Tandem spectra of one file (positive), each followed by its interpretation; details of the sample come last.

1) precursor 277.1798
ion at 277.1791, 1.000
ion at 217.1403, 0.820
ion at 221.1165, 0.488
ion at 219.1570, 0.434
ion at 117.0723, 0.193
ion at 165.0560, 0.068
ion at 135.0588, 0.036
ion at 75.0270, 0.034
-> Tentative composition C17H25O3+. Another ion of the same compound would help confirm this. Elutes at 1260 s.

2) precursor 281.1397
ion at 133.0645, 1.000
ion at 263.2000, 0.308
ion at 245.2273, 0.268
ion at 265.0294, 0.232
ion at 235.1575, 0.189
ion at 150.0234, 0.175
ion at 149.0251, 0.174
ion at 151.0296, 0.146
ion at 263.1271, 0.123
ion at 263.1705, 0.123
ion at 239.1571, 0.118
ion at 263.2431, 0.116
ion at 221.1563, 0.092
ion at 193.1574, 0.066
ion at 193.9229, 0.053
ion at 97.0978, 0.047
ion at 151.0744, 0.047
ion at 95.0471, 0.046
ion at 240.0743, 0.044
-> Tentative composition C15H21O5+. This scan alone may not settle the call. Elutes at 1260 s.

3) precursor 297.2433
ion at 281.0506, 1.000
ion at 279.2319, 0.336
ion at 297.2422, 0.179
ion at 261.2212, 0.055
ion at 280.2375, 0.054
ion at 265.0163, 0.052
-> Tentative composition C18H33O3+. Another ion of the same compound would help confirm this. Much of the strong signal is not assigned to this ion. Elutes at 1260 s.

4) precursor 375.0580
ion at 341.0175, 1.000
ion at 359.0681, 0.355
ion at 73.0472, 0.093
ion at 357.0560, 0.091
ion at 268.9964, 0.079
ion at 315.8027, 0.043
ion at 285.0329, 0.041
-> Reads as siloxane background ion. Elutes at 1261 s.

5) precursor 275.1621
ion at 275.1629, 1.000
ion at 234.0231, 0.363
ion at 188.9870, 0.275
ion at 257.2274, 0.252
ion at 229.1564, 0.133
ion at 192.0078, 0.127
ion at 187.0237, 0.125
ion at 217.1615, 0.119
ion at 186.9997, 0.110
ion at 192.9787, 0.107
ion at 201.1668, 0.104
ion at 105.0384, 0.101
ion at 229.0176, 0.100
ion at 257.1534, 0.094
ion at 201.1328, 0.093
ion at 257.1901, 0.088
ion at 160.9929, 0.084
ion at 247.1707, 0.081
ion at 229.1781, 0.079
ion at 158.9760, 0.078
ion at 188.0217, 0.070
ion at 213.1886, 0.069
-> Losses from the precursor: H2O to 257.1534, CH2O2 to 229.1564. No confident formula. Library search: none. Elutes at 1262 s.

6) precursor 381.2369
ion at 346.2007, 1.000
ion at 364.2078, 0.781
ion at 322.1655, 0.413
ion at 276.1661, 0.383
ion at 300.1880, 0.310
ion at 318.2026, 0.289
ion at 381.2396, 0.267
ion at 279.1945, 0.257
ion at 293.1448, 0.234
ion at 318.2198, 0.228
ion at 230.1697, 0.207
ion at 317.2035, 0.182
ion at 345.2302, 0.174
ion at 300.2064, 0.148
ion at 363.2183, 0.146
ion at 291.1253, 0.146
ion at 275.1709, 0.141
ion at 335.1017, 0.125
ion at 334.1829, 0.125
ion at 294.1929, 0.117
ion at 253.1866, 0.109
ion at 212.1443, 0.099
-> Tentative composition C20H33N2O5+. This scan alone may not settle the call. Elutes at 1263 s.

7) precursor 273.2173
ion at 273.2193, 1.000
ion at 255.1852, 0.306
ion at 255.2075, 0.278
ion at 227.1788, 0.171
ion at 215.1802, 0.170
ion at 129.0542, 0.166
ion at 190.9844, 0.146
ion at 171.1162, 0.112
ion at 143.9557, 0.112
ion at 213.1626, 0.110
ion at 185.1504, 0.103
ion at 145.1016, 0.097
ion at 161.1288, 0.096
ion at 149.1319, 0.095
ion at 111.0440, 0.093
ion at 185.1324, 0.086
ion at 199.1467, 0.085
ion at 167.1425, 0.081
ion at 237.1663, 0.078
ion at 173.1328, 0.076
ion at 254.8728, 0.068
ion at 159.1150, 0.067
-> Losses from the precursor: H2O to 255.2075. No confident formula. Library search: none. Elutes at 1266 s.

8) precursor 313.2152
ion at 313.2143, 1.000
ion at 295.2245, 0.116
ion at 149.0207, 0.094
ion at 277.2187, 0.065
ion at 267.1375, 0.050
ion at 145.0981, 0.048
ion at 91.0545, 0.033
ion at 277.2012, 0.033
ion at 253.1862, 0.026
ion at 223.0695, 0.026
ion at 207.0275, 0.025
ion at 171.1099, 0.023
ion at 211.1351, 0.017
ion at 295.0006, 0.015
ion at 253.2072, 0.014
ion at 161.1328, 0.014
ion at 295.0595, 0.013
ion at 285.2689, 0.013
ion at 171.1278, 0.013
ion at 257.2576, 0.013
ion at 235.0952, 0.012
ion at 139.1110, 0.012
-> Tentative composition C21H29O2+. This scan alone may not settle the call. Elutes at 1266 s.

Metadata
MS platform: TripleTOF 5600
Method: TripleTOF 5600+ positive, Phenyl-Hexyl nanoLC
Run type: pooled QC
Study: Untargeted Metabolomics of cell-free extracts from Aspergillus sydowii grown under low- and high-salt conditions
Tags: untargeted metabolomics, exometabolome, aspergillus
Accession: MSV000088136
